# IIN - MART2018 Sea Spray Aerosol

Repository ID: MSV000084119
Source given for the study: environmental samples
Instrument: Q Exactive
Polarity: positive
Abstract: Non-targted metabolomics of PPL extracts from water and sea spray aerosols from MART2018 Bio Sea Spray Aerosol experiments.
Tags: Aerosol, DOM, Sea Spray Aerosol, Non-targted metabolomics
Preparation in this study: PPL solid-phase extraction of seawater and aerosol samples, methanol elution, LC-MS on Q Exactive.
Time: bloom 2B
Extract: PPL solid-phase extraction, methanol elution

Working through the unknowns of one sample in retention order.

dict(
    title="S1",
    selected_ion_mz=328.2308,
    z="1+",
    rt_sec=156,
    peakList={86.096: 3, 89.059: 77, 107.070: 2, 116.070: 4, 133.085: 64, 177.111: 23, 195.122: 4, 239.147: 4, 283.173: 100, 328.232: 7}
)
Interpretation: Tentatively CCOCCOCCOCCOCCOCCOCCO (C14H30O7, [M+NH4]+). Likely class: Organooxygen compounds.
Structure candidates for C14H30O7 [M+NH4]+, most likely first: CCOCCOCCOCCOCCOCCOCCO (0.63); something else (0.37)
Peak assignments: 328.232 C14H34NO7+ (precursor); 283.173 C12H27O7+ (C2H7N lost); 239.147 C10H23O6+ (C4H11NO lost); 195.122 C8H19O5+; 177.111 C8H17O4+; 133.085 C6H13O3+; 89.059 C4H9O2+

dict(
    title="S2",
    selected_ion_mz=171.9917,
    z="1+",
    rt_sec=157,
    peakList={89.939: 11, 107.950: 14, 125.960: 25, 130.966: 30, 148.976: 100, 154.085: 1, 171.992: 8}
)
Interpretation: Reads as inorganic or metal-containing ion.

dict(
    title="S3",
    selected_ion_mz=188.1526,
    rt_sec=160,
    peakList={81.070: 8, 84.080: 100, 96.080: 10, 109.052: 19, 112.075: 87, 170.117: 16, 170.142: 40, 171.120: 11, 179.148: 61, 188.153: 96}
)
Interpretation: Mass differences fit H2O to 170.142.

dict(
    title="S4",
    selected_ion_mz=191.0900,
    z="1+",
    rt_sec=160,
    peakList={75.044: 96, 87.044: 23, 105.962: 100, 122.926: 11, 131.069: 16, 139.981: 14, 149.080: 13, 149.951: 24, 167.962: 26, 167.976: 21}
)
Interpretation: Ion formula C8H15O5+; adduct and structure open. Possibly formed in the source. Some main peaks are unassigned, so the spectrum may be mixed.

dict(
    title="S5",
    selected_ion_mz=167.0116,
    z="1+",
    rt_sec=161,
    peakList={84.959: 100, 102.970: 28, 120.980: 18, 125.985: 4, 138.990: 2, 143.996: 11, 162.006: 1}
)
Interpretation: Reads as inorganic or metal-containing ion.

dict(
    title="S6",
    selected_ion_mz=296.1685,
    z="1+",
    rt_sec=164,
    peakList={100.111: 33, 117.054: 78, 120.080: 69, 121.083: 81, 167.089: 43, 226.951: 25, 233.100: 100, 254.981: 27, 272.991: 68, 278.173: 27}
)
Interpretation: Ion formula C12H26NO7+; adduct and structure open. A better scan would help confirm this.
Peak assignments: 233.100 C10H17O6+ (C2H9NO lost); 117.054 C5H9O3+

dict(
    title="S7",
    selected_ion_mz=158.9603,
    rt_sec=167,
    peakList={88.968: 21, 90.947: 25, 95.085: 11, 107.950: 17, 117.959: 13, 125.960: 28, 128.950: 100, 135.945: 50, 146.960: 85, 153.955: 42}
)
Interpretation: Reads as inorganic or metal-containing ion.

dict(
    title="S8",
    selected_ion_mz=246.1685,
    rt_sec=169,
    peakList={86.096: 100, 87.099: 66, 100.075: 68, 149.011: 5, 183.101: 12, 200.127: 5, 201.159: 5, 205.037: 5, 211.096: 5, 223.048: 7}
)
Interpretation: Tentative composition C12H24NO4+.
Peak assignments: 200.127 C10H18NO3+ (C2H6O lost); 183.101 C10H15O3+ (C2H9NO lost); 100.075 C5H10NO+; 86.096 C5H12N+

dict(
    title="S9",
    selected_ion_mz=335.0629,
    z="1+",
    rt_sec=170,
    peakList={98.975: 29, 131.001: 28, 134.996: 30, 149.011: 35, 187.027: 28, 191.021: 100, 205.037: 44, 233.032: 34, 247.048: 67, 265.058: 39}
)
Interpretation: Reads as metal adduct ion.

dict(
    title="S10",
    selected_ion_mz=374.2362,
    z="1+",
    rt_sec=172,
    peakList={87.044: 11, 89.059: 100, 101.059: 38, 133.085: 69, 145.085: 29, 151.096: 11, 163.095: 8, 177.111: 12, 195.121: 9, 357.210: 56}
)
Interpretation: Tentatively 1,3-bis[2-[2-(2-hydroxyethoxy)ethoxy]ethoxy]propan-2-ol, OCCOCCOCCOCC(O)COCCOCCOCCO or a related isomer (C15H32O9, [M+NH4]+).
Structure candidates for C15H32O9 [M+NH4]+, most likely first: 1,3-bis[2-[2-(2-hydroxyethoxy)ethoxy]ethoxy]propan-2-ol, OCCOCCOCCOCC(O)COCCOCCOCCO (0.32); OCCOCCOCC(COCCOCCO)OCCOCCO (0.07); OCCOCCOCCOCCOCCOCCOCC(O)CO (0.04); something else (0.57)
Peak assignments: 357.210 C15H33O9+ (NH3 lost); 195.121 C8H19O5+; 177.111 C8H17O4+; 163.095 C7H15O4+; 151.096 C6H15O4+; 145.085 C7H13O3+; 133.085 C6H13O3+; 101.059 C5H9O2+; 89.059 C4H9O2+; 87.044 C4H7O2+

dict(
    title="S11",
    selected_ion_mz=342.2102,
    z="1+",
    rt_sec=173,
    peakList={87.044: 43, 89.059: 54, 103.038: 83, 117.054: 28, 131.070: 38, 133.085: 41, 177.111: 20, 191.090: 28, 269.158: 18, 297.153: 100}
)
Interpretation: Tentatively CCOC(=O)COCCOCCOCCOCCOCCO or a related isomer (C14H28O8, [M+NH4]+).
Structure candidates for C14H28O8 [M+NH4]+, most likely first: CCOC(=O)COCCOCCOCCOCCOCCO (0.42); something else (0.58)
Peak assignments: 297.153 C12H25O8+ (C2H7N lost); 269.158 C11H25O7+ (C3H7NO lost); 177.111 C8H17O4+; 133.085 C6H13O3+; 131.070 C6H11O3+; 117.054 C5H9O3+; 103.038 C4H7O3+; 89.059 C4H9O2+; 87.044 C4H7O2+

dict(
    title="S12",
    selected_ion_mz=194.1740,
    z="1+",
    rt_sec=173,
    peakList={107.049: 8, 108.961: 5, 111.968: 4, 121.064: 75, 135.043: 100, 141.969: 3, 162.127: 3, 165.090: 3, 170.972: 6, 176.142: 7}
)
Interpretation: No confident match or formula.

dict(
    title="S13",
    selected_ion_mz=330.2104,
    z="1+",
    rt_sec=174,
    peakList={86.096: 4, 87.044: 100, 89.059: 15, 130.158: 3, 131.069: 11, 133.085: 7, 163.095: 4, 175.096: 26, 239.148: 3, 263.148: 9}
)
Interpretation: Likely formula C13H28O8 ([M+NH4]+, ion C13H32NO8+).
Structure candidates for C13H28O8 [M+NH4]+, most likely first: OCCOCCOCCOCCOCCOCC(O)CO (0.06); COC(O)COCCOCCOCCOCCOCCO (0.05); something else (0.89)
Peak assignments: 263.148 C12H23O6+ (CH9NO2 lost); 175.096 C8H15O4+; 133.085 C6H13O3+; 131.069 C6H11O3+; 89.059 C4H9O2+; 87.044 C4H7O2+

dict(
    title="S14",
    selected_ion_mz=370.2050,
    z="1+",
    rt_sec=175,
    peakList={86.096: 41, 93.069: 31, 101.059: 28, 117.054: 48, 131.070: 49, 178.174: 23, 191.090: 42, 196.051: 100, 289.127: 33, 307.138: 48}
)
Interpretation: Low-mass fragments fit 131.070 C6H11O3+, 117.054 C5H9O3+, 101.059 C5H9O2+, 93.069 C7H9+, 86.096 C5H12N+. Commonly read as 86.096 (leucine or isoleucine immonium), though other structures fit.

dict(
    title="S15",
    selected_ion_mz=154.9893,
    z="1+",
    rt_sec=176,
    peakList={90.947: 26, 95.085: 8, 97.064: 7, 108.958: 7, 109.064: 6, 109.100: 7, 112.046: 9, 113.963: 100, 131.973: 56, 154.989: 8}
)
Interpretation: Probably not a sample metabolite as such: iron adduct ion, FeC4H7N2O+.

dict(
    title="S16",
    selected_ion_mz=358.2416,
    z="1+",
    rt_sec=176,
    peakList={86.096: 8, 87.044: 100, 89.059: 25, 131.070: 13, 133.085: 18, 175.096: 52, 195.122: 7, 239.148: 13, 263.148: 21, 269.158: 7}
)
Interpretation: Low-mass fragments fit 133.085 C6H13O3+, 131.070 C6H11O3+, 89.059 C4H9O2+, 87.044 C4H7O2+, 86.096 C5H12N+. Commonly read as 133.085 (polyethylene glycol unit), 89.059 (polyethylene glycol unit), though other structures fit.

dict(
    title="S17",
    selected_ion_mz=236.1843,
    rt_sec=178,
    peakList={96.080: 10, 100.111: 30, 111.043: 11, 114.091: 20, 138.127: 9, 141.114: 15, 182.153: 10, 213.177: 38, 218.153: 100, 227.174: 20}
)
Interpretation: Mass differences fit 3 H2O to 182.153. Low-mass fragments fit 100.111 C6H14N+.

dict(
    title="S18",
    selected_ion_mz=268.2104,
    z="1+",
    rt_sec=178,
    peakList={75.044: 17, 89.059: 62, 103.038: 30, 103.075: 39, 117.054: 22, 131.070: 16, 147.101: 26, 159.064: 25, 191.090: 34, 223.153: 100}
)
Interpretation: Likely formula C12H26O5 ([M+NH4]+, ion C12H30NO5+).
Peak assignments: 223.153 C10H23O5+ (C2H7N lost); 147.101 C7H15O3+; 131.070 C6H11O3+; 117.054 C5H9O3+; 103.075 C5H11O2+; 103.038 C4H7O3+; 89.059 C4H9O2+; 75.044 C3H7O2+

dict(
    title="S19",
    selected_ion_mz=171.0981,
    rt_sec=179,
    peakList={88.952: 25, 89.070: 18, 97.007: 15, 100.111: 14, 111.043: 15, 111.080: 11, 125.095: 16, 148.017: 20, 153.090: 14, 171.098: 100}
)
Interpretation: Low-mass fragments fit 111.043 C6H7O2+.

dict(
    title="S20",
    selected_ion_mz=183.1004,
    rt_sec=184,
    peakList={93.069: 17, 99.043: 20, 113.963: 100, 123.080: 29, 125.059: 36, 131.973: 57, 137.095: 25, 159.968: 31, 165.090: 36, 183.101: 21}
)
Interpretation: Likely formula C10H14O3 ([M+H]+, ion C10H15O3+).
Peak assignments: 183.101 C10H15O3+ (precursor); 165.090 C10H13O2+ (H2O lost); 137.095 C9H13O+ (CH2O2 lost); 125.059 C7H9O2+ (C3H6O lost); 123.080 C8H11O+ (C2H4O2 lost); 99.043 C5H7O2+ (C5H8O lost); 93.069 C7H9+ (C3H6O3 lost)

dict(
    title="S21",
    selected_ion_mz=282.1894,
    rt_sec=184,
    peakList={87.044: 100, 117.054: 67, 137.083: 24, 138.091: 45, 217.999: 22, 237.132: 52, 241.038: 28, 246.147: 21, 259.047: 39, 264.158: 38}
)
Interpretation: Tentative composition C12H28NO6+.
Peak assignments: 237.132 C10H21O6+ (C2H7N lost); 117.054 C5H9O3+; 87.044 C4H7O2+

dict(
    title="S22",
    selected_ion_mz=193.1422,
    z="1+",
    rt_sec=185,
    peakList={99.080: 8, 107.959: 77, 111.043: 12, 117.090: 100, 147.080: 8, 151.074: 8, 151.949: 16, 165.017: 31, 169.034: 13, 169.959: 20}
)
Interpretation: Likely formula C9H20O4 ([M+H]+, ion C9H21O4+).

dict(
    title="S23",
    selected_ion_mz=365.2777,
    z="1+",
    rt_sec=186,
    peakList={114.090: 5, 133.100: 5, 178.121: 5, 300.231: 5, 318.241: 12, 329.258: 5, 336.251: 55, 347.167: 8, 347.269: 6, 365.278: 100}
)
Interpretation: Likely formula C21H36N2O3 ([M+H]+, ion C21H37N2O3+).
Peak assignments: 365.278 C21H37N2O3+ (precursor); 336.251 C20H34NO3+ (CH3N lost); 318.241 C20H32NO2+ (CH5NO lost); 300.231 C20H30NO+ (CH7NO2 lost); 178.121 C11H16NO+; 133.100 C10H13+; 114.090 C6H12NO+

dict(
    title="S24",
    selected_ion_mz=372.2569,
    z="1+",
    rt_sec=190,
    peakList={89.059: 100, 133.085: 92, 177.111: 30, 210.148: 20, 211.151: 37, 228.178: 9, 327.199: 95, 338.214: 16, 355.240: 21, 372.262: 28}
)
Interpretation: Likely formula C16H34O8 ([M+NH4]+, ion C16H38NO8+).
Structure candidates for C16H34O8 [M+NH4]+, most likely first: CCOCCOCCOCCOCCOCCOCCOCCO (0.30); CCC(O)COCCOCCOCCOCCOCCOCCO (0.05); something else (0.65)
Peak assignments: 327.199 C14H31O8+ (C2H7N lost); 177.111 C8H17O4+; 133.085 C6H13O3+; 89.059 C4H9O2+

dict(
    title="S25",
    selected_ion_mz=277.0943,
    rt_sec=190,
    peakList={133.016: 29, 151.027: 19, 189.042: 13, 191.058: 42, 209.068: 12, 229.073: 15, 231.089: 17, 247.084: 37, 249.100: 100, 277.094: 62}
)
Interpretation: Reads as metal adduct ion.

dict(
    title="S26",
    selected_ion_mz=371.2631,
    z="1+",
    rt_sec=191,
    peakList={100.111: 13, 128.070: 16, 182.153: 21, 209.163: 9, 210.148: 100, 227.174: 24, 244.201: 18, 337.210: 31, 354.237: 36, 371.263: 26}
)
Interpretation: [M+H]+ of C18H34N4O4, probably N'-[6-[(6-amino-6-oxohexanoyl)amino]hexyl]hexanediamide, NC(=O)CCCCC(=O)NCCCCCCNC(=O)CCCCC(N)=O.
Structure candidates for C18H34N4O4 [M+H]+, most likely first: N'-[6-[(6-amino-6-oxohexanoyl)amino]hexyl]hexanediamide, NC(=O)CCCCC(=O)NCCCCCCNC(=O)CCCCC(N)=O (0.76); something else (0.24)
Peak assignments: 371.263 C18H35N4O4+ (precursor); 354.237 C18H32N3O4+ (NH3 lost); 244.201 C12H26N3O2+ (*NCCCCCCNC(=O)CCCCC(N)=O); 227.174 C12H23N2O2+ (*CCCCCCNC(=O)CCCCC(N)=O); 210.148 C12H20NO2+; 209.163 C12H21N2O+; 182.153 C11H20NO+; 128.070 C6H10NO2+ (*C(=O)CCCCC(N)=O); 100.111 C6H14N+

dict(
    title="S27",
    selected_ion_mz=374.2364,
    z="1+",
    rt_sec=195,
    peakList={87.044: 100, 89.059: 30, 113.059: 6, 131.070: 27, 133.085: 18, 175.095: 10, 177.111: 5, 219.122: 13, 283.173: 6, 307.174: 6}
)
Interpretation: Tentative composition C15H36NO9+.
Structure candidates for C15H32O9 [M+NH4]+, most likely first: COC(O)COCCOCCOCCOCCOCCOCCO (0.41); something else (0.59)
Peak assignments: 307.174 C14H27O7+ (CH9NO2 lost); 283.173 C12H27O7+ (C3H9NO2 lost); 177.111 C8H17O4+; 175.095 C8H15O4+; 133.085 C6H13O3+; 131.070 C6H11O3+; 113.059 C6H9O2+; 89.059 C4H9O2+; 87.044 C4H7O2+

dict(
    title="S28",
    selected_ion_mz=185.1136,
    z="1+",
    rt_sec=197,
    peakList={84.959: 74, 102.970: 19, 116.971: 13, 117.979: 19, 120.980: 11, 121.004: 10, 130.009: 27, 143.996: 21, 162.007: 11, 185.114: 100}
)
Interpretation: Unassigned.

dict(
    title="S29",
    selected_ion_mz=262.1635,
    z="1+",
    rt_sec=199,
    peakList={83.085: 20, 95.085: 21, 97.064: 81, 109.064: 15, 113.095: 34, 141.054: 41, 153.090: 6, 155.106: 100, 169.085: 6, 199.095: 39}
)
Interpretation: Likely formula C12H20O5 ([M+NH4]+, ion C12H24NO5+).
Peak assignments: 199.095 C10H15O4+ (C2H9NO lost); 169.085 C9H13O3+ (C3H11NO2 lost); 155.106 C9H15O2+; 153.090 C9H13O2+; 141.054 C7H9O3+; 113.095 C7H13O+; 109.064 C7H9O+; 97.064 C6H9O+; 95.085 C7H11+; 83.085 C6H11+

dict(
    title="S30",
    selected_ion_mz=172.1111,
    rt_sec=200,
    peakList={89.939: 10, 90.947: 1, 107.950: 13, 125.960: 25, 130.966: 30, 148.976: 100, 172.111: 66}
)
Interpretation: Reads as inorganic or metal-containing ion.

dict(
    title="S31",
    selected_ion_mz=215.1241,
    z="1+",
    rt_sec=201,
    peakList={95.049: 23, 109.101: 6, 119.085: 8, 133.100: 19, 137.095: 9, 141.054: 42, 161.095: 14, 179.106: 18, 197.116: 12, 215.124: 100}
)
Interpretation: Ion formula C9H20NaO4+; adduct and structure open. This ion alone may not settle the call.

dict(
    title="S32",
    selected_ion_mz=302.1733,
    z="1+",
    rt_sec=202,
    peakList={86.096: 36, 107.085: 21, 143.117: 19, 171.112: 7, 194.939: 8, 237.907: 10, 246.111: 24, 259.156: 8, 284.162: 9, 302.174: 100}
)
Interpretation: Formula candidates: C18H24NO3+ 0.92. The first would be C18H23NO3 as [M+H]+. If C18H24NO3+: fragment formulas: 284.162 C18H22NO2+, 246.111 C14H16NO3+, 107.085 C8H11+, 86.096 C5H12N+. Mass differences fit H2O to 284.162, C4H8 to 246.111.

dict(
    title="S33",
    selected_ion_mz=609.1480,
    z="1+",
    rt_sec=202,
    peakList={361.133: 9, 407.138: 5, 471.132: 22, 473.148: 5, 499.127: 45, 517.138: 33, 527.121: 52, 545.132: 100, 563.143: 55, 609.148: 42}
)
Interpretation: Mass differences fit CH2O2 to 563.143, CH2O2 + H2O to 545.132.

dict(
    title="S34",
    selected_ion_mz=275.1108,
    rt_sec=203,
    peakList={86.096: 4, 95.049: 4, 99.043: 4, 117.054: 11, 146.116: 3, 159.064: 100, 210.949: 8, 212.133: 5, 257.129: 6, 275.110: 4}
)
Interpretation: Tentative composition C12H19O7+.
Structure candidates for C12H18O7 [M+H]+, most likely first: 2,3-diacetyloxypropyl 4-oxopentanoate, CC(=O)CCC(=O)OCC(COC(C)=O)OC(C)=O (0.17); CC(=O)CCC(=O)OC(COC(C)=O)COC(C)=O (in silico) (0.09); something else (0.74)
Peak assignments: 275.110 C12H19O7+ (precursor); 159.064 C7H11O4+; 117.054 C5H9O3+; 99.043 C5H7O2+
